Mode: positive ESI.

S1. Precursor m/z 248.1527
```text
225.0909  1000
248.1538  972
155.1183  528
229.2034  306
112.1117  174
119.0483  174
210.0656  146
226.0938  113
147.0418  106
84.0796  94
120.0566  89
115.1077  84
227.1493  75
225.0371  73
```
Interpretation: Fragments with one fitting formula: 112.1117 C7H14N+, 84.0796 C5H10N+. Observed at 139 s.

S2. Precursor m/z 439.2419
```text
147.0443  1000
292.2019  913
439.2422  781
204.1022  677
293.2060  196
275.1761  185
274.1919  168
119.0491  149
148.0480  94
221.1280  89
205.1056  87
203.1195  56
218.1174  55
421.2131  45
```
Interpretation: Likely Dicoumaroyl Spermidine, O=C(C=Cc1ccc(O)cc1)NCCCCNCCCNC(=O)C=Cc1ccc(O)cc1 or a close isomer (C25H31N3O4, [M+H]+). The selected precursor is its M+1 isotope peak. Observed at 168 s.

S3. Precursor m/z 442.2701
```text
442.2716  1000 "C25H36N3O4+ (precursor)"
206.1179  705 "C12H16NO2+"
294.2194  194
440.2541  177
147.0433  81 "C9H7O2+"
276.2128  76
277.1961  56 "C21H25+"
205.1347  47 "C12H17N2O+"
223.1391  35
425.2418  35 "C25H33N2O4+"
371.1941  32 "C21H27N2O4+"
402.0054  31
232.0066  30
278.1997  30
```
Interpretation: C25H36N3O4+; most likely C25H35N3O4 as [M+H]+. No structure assigned. Class: Phenols. Observed at 154 s.
Ranked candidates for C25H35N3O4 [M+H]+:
  NCCCCN(CCCNC(=O)CCc1ccc(O)cc1)C(=O)CCc1ccc(O)cc1 (in silico), p=11%
  O=C(CCc1ccc(O)cc1)NCCCCNCCCNC(=O)CCc1ccc(O)cc1 (in silico), p=5%
  other, p=84%

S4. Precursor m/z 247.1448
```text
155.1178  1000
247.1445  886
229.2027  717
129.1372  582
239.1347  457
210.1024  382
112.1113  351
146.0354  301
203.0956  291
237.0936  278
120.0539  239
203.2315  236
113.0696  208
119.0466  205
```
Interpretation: Best ion formula, uncertain: C14H19N2O2+. This scan alone may not settle the call. Observed at 149 s.

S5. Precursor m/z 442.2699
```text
442.2702  1000 "C25H36N3O4+ (precursor)"
206.1177  318 "C12H16NO2+"
205.1329  64 "C12H17N2O+"
294.2183  63 "C16H28N3O2+"
277.1922  59 "C16H25N2O2+"
276.2103  47
207.1207  45
425.2399  35
295.2222  19
223.1429  18 "C12H19N2O2+"
149.0592  14 "C9H9O2+"
220.1335  13 "C13H18NO2+"
440.2553  13
278.1942  13
```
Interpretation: C25H36N3O4+; most likely C25H35N3O4 as [M+H]+. No structure assigned. Observed at 155 s.
Ranked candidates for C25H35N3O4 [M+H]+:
  NCCCCN(CCCNC(=O)CCc1ccc(O)cc1)C(=O)CCc1ccc(O)cc1 (in silico), p=11%
  O=C(CCc1ccc(O)cc1)NCCCCNCCCNC(=O)CCc1ccc(O)cc1 (in silico), p=5%
  other, p=84%

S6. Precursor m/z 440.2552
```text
440.2549  1000 "C25H34N3O4+ (precursor)"
438.2381  614
147.0443  542 "C9H7O2+"
204.1026  319 "C12H14NO2+"
292.2024  281 "C16H26N3O2+"
206.1168  152 "C12H16NO2+"
294.2162  127 "C16H28N3O2+"
277.1911  89 "C16H25N2O2+"
275.1763  86 "C16H23N2O2+"
274.1917  74 "C16H24N3O+"
119.0497  66 "C8H7O+"
293.2072  62
205.1078  61
148.0471  61
```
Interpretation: C25H34N3O4+; most likely C25H33N3O4 as [M+H]+. No structure assigned. Observed at 164 s.

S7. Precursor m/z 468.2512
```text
468.2507  1000 "C26H34N3O5+ (precursor)"
292.2077  323 "C21H26N+"
147.0422  314
206.1202  187
234.1138  185 "C13H16NO3+"
145.0313  159
177.0553  155 "C10H9O3+"
294.2227  155 "C21H28N+"
466.2376  113
209.8554  91
438.2446  88
339.1625  84
146.0321  77
146.1663  77 "C7H20N3+"
```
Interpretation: Tentatively COc1cc(C=CC(=O)NCCCNCCCCNC(=O)C=Cc2ccc(O)cc2)ccc1O or a related isomer (C26H33N3O5, [M+H]+). This scan alone may not settle the call. Observed at 166 s.
Ranked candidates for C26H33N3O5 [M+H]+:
  COc1cc(C=CC(=O)N(CCCCN)CCCNC(=O)C=Cc2ccc(O)cc2)ccc1O, p=8%
  COc1cc(C=CC(=O)NCCCN(CCCCN)C(=O)C=Cc2ccc(O)cc2)ccc1O, p=6%
  COc1cc(C=CC(=O)NCCCNCCCCNC(=O)C=Cc2ccc(O)cc2)ccc1O, p=6%
  COc1cc(C=CC(=O)NCCCCNCCCNC(=O)C=Cc2ccc(O)cc2)ccc1O, p=5%
  other, p=75%

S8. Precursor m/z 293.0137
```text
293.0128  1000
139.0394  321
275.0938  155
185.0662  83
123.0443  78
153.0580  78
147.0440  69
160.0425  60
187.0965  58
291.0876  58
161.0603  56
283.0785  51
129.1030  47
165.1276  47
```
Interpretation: Best ion formula, uncertain: C9H10N4NaO2S2+. This scan alone may not settle the call. Observed at 134 s.

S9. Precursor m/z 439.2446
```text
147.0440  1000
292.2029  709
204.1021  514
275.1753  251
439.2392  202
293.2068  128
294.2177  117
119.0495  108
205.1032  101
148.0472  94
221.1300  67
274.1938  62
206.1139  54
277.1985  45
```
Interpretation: Tentatively Dicoumaroyl Spermidine, O=C(C=Cc1ccc(O)cc1)NCCCCNCCCNC(=O)C=Cc1ccc(O)cc1 or a related isomer (C25H31N3O4, [M+H]+). The selected precursor is its M+1 isotope peak. Observed at 163 s.

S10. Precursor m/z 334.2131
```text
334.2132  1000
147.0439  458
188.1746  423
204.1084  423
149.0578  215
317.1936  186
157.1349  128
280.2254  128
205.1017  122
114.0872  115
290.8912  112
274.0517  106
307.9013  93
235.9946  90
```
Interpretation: C18H28N3O3+; most likely C18H27N3O3 as [M+H]+. No structure assigned. Observed at 129 s.

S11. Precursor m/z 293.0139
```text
293.0130  1000 "C9H10N4NaO2S2+ (precursor)"
139.0380  263
155.0138  59 "C5H8NaO2S+"
231.0005  52
120.0795  49
269.0096  47
92.0488  44 "C6H6N+"
221.1508  42
109.0898  40
228.0459  40
271.0305  40
156.0077  39
116.0303  35
153.0523  34
```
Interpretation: Likely sulfamethizole, Cc1nnc(NS(=O)(=O)c2ccc(N)cc2)s1 or a close isomer (C9H10N4O2S2, [M+Na]+). Class: Benzene and substituted derivatives. This scan alone may not settle the call. Observed at 135 s.
Ranked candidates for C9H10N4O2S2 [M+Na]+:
  sulfamethizole, Cc1nnc(NS(=O)(=O)c2ccc(N)cc2)s1, p=24%
  other, p=76%

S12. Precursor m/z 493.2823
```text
493.2818  1000 "C28H37N4O4+ (precursor)"
265.0839  158
225.0899  89
464.2531  75 "C27H34N3O4+"
465.2572  75
229.1970  66 "C17H25+"
251.0688  64
223.0759  62 "C15H11O2+"
129.1380  61 "C7H17N2+"
155.1151  48
119.0501  48 "C8H7O+"
252.0760  47 "C14H10N3O2+"
253.0832  46
377.2041  46 "C27H25N2+"
```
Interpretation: Tentatively O=C1C2c3cc(ccc3OC2c2ccc(O)cc2)C2CC(O)=NCCCN1CCCCNCCCN2 or a related isomer (C28H36N4O4, [M+H]+). This scan alone may not settle the call. Observed at 146 s.
Ranked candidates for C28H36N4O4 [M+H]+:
  O=C1C2c3cc(ccc3OC2c2ccc(O)cc2)C2CC(O)=NCCCN1CCCCNCCCN2, p=34%
  O=C1CC2NCCCNCCCCN(CCCN1)C(=O)C1c3c(cccc32)OC1c1ccc(O)cc1, p=10%
  O=C1CC2NCCCNCCCCN(CCCN1)C(=O)C=Cc1ccc(O)c(c1)Oc1ccc2cc1, p=5%
  other, p=51%

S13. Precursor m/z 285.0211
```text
156.0113  1000 "C6H6NO2S+"
285.0201  683 "C10H10ClN4O2S+ (precursor)"
92.0495  176 "C6H6N+"
108.0446  145 "C6H6NO+"
157.0172  78
158.0084  37
```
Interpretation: Likely Sulfachloropyridazine, Nc1ccc(S(=O)(=O)Nc2ccc(Cl)nn2)cc1 (C10H9ClN4O2S, [M+H]+). Observed at 153 s.
Ranked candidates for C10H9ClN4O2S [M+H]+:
  Sulfachloropyridazine, Nc1ccc(S(=O)(=O)Nc2ccc(Cl)nn2)cc1, p=88%
  Sulfaclozine, Nc1ccc(S(=O)(=O)Nc2cncc(Cl)n2)cc1, p=4%
  other, p=8%

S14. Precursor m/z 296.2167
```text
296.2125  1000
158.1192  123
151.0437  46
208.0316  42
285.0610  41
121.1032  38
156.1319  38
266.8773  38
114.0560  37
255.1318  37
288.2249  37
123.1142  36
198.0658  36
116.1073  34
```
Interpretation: No annotation. Observed at 139 s.

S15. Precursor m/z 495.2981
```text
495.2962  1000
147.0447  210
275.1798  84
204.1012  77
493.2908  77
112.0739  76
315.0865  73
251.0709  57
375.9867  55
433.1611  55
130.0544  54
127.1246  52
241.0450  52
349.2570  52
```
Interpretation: Ion formula C28H39N4O4+; adduct and structure open. This scan alone may not settle the call. Observed at 137 s.

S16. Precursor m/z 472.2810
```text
472.2830  1000 "C26H38N3O5+ (precursor)"
236.1244  315 "C8H18N3O5+"
137.0613  267
206.1141  143 "C7H16N3O4+"
294.2192  134
138.0638  130
277.2042  104
208.1243  86
355.4198  86
205.1387  84
454.7283  84
392.1289  77
409.8513  73
212.1205  68
```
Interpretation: C26H38N3O5+; most likely C26H37N3O5 as [M+H]+. No structure assigned. This scan alone may not settle the call. Observed at 159 s.

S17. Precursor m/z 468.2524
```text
468.2480  1000 "C26H34N3O5+ (precursor)"
177.0544  917 "C10H9O3+"
204.0999  445
145.0281  352 "C9H5O2+"
292.2010  252 "C16H26N3O2+"
147.0402  199 "C4H7N2O4+"
248.1340  176
178.0571  163
322.2084  153
206.1130  146 "C7H16N3O4+"
293.2011  146 "C20H25N2+"
215.0969  120
344.0365  116
218.9840  103
```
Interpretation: C26H34N3O5+; most likely C26H33N3O5 as [M+H]+. No structure assigned. Observed at 166 s.
Ranked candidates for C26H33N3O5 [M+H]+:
  COc1cc(C=CC(=O)NCCCCNCCCNC(=O)C=Cc2ccc(O)cc2)ccc1O, p=15%
  COc1cc(C=CC(=O)N(CCCN)CCCCNC(=O)C=Cc2ccc(O)cc2)ccc1O, p=4%
  COc1cc(C=CC(=O)N(CCCCN)CCCNC(=O)C=Cc2ccc(O)cc2)ccc1O, p=4%
  COc1cc(C=CC(=O)NCCCCNCCCNC(=O)C=Cc2cccc(O)c2)ccc1O (in silico), p=3%
  other, p=74%

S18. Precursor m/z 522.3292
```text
522.3272  1000 "C26H44N5O6+ (precursor)"
312.1917  486 "C15H26N3O4+"
215.1397  291 "C10H19N2O3+"
313.1944  137
409.2458  134
211.1461  121
308.1912  103 "C11H26N5O5+"
126.0563  91 "C6H8NO2+"
410.2505  91
86.0969  88 "C5H12N+"
195.1105  82
183.1568  71
183.1388  49 "C11H19O2+"
400.0040  48
```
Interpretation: C26H44N5O6+; most likely C26H43N5O6 as [M+H]+. No structure assigned. Class: Polypeptides. This scan alone may not settle the call. Observed at 150 s.
Ranked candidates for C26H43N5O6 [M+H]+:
  CCC(C)C(N)C(=O)N1CCCC1C(=O)N1CCCC1C(=O)N1CCCC1C(=O)NC(C(=O)O)C(C)C (in silico), p=8%
  CC(C)CC(N)C(=O)N1CCCC1C(=O)N1CCCC1C(=O)N1CCCC1C(=O)NC(C(=O)O)C(C)C (in silico), p=7%
  other, p=85%

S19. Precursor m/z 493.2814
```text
493.2804  1000 "C28H37N4O4+ (precursor)"
265.0865  147 "C17H13O3+"
251.0718  58 "C16H11O3+"
464.2572  45 "C27H34N3O4+"
155.1183  43 "C8H15N2O+"
229.2039  35
266.0918  27
225.0931  23
476.2476  23
120.0566  21 "C6H6N3+"
348.1583  18 "C22H22NO3+"
98.0952  18 "C6H12N+"
252.0734  17
322.1420  15
```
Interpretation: Tentatively O=C1CC2NCCCNCCCCN(CCCN1)C(=O)C1c3c(cccc32)OC1c1ccc(O)cc1 or a related isomer (C28H36N4O4, [M+H]+). Observed at 149 s.
Ranked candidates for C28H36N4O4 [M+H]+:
  O=C1C2c3cc(ccc3OC2c2ccc(O)cc2)C2CC(O)=NCCCN1CCCCNCCCN2, p=27%
  O=C1CC2NCCCNCCCCN(CCCN1)C(=O)C=Cc1ccc(O)c(c1)Oc1ccc2cc1, p=15%
  O=C1CC2NCCCNCCCCN(CCCN1)C(=O)C1c3c(cccc32)OC1c1ccc(O)cc1, p=14%
  other, p=44%

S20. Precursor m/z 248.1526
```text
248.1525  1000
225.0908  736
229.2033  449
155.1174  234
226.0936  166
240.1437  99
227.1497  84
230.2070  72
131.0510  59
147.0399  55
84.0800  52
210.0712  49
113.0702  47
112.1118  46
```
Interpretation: Fragments with one fitting formula: 112.1118 C7H14N+, 84.0800 C5H10N+. Observed at 140 s.

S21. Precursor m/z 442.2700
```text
442.2713  1000 "C25H36N3O4+ (precursor)"
206.1179  362 "C12H16NO2+"
294.2189  97 "C16H28N3O2+"
277.1927  63 "C16H25N2O2+"
276.2060  52 "C16H26N3O+"
425.2399  46
205.1333  45 "C12H17N2O+"
220.1336  42 "C13H18NO2+"
207.1210  41
440.2460  24
295.2173  23 "C20H27N2+"
107.0479  20
278.1946  17
129.1398  14
```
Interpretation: C25H36N3O4+; most likely C25H35N3O4 as [M+H]+. No structure assigned. Observed at 154 s.
Ranked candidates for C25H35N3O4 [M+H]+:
  NCCCCN(CCCNC(=O)CCc1ccc(O)cc1)C(=O)CCc1ccc(O)cc1 (in silico), p=11%
  O=C(CCc1ccc(O)cc1)NCCCCNCCCNC(=O)CCc1ccc(O)cc1 (in silico), p=5%
  other, p=84%

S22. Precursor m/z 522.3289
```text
522.3314  1000 "C26H44N5O6+ (precursor)"
312.1907  535 "C15H26N3O4+"
211.1431  330
409.2408  275
215.1403  248 "C10H19N2O3+"
313.1956  162
86.0956  133 "C5H12N+"
310.1828  129
183.1490  117 "C10H19N2O+"
314.8907  100
195.1165  90 "C15H15+"
428.8416  88
475.1548  76
126.0580  74
```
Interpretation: C26H44N5O6+; most likely C26H43N5O6 as [M+H]+. No structure assigned. This scan alone may not settle the call. Observed at 149 s.
Ranked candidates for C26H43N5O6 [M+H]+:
  CCC(C)C(N)C(=O)N1CCCC1C(=O)N1CCCC1C(=O)N1CCCC1C(=O)NC(C(=O)O)C(C)C (in silico), p=8%
  CC(C)CC(N)C(=O)N1CCCC1C(=O)N1CCCC1C(=O)N1CCCC1C(=O)NC(C(=O)O)C(C)C (in silico), p=7%
  other, p=85%

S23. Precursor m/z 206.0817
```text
130.0659  1000 "C9H8N+ indolylmethyl (quinolinium)"
206.0823  881 "C11H12NO3+ (precursor)"
188.0709  671 "C11H10NO2+"
160.0772  533
118.0646  283 "C8H8N+"
170.0595  211 "C11H8NO+"
144.0815  143 "C10H10N+"
119.0605  131
146.0616  114
131.0728  102
161.0808  85
143.0728  82
120.0531  80
119.9276  75
```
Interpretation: Likely Indolelactic acid, O=C(O)C(O)Cc1c[nH]c2ccccc12 (C11H11NO3, [M+H]+). Class: Indoles and derivatives. Observed at 155 s.
Ranked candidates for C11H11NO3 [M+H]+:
  Indolelactic acid, O=C(O)C(O)Cc1c[nH]c2ccccc12, p=87%
  other, p=13%

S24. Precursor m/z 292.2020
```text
292.2029  1000 "C16H26N3O2+ (precursor)"
204.1017  621 "C12H14NO2+"
147.0435  528 "C9H7O2+"
221.1279  127 "C12H17N2O2+"
275.1744  125 "C16H23N2O2+"
148.0474  90
119.0491  73 "C8H7O+"
290.2844  68
205.1056  67
276.1610  48
260.9811  39
127.0323  38
227.1054  38
234.0298  38
```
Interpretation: Best ion formula, uncertain: C16H26N3O2+. Possibly formed in the source. Observed at 168 s.

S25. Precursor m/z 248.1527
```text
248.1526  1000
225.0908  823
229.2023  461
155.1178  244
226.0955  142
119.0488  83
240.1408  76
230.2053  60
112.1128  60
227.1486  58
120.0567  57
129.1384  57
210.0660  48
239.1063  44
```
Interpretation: Fragments with one fitting formula: 129.1384 C7H17N2+, 112.1128 C7H14N+. Observed at 142 s.

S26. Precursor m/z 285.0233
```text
156.0124  1000 "C6H6NO2S+"
285.0217  429 "C10H10ClN4O2S+ (precursor)"
108.0437  262 "C6H6NO+"
92.0495  157 "C6H6N+"
155.9492  78
212.9670  65
239.1168  61
83.0868  59
203.0220  59
156.9857  57
173.1003  57
98.0636  51
181.1572  51
113.0473  49
```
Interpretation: Likely Sulfachloropyridazine, Nc1ccc(S(=O)(=O)Nc2ccc(Cl)nn2)cc1 (C10H9ClN4O2S, [M+H]+). Class: Benzene and substituted derivatives. This scan alone may not settle the call. Observed at 151 s.
Ranked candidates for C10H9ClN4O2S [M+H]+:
  Sulfachloropyridazine, Nc1ccc(S(=O)(=O)Nc2ccc(Cl)nn2)cc1, p=70%
  Sulfaclozine, Nc1ccc(S(=O)(=O)Nc2cncc(Cl)n2)cc1, p=16%
  sulfachlorpyrazine, Nc1ccc(S(=O)(=O)Nc2cnc(Cl)cn2)cc1, p=3%
  other, p=11%

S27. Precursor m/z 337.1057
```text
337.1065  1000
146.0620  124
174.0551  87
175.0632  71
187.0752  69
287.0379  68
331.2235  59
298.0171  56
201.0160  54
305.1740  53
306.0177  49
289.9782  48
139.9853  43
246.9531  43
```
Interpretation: Ion formula C18H18NaO5+; adduct and structure open. This ion alone may not settle the call. Observed at 132 s.

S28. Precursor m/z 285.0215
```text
156.0110  1000 "C6H6NO2S+"
285.0190  355 "C10H10ClN4O2S+ (precursor)"
108.0439  144 "C6H6NO+"
92.0499  102 "C6H6N+"
130.0197  59
251.1626  59
158.0206  54
157.0186  49 "C4H5N4OS+"
110.0622  45
130.0998  44
188.0132  42
96.0381  40
167.0205  40
252.9648  40
```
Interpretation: Likely Sulfachloropyridazine, Nc1ccc(S(=O)(=O)Nc2ccc(Cl)nn2)cc1 (C10H9ClN4O2S, [M+H]+). Observed at 154 s.
Ranked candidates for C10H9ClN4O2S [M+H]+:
  Sulfachloropyridazine, Nc1ccc(S(=O)(=O)Nc2ccc(Cl)nn2)cc1, p=84%
  Sulfaclozine, Nc1ccc(S(=O)(=O)Nc2cncc(Cl)n2)cc1, p=4%
  other, p=12%

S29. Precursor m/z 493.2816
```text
493.2809  1000 "C28H37N4O4+ (precursor)"
265.0857  86 "C17H13O3+"
251.0695  73 "C16H11O3+"
155.1186  49 "C8H15N2O+"
129.1385  45 "C7H17N2+"
464.2566  36 "C27H34N3O4+"
229.2007  31 "C11H25N4O+"
225.0919  30 "C15H13O2+"
476.2556  27 "C28H34N3O4+"
240.1699  26 "C12H22N3O2+"
266.0876  19
323.1470  18
223.0746  18 "C15H11O2+"
322.1452  18 "C20H20NO3+"
```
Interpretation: Tentatively O=C1C2c3cc(ccc3OC2c2ccc(O)cc2)C2CC(O)=NCCCN1CCCCNCCCN2 or a related isomer (C28H36N4O4, [M+H]+). This scan alone may not settle the call. Observed at 148 s.
Ranked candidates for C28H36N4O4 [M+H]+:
  O=C1C2c3cc(ccc3OC2c2ccc(O)cc2)C2CC(O)=NCCCN1CCCCNCCCN2, p=34%
  O=C1CC2NCCCNCCCCN(CCCN1)C(=O)C1c3c(cccc32)OC1c1ccc(O)cc1, p=10%
  O=C1CC2NCCCNCCCCN(CCCN1)C(=O)C=Cc1ccc(O)c(c1)Oc1ccc2cc1, p=5%
  other, p=51%

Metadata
Sample origin: Homo sapiens
Mass spectrometer: impact
Clinical group: healthy
Material: feces
Method: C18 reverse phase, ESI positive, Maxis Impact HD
Time: day 0
Extract: ethanol-water (9:1)
Title: Malawi Legume Study
Tags: Stool, metabolomics
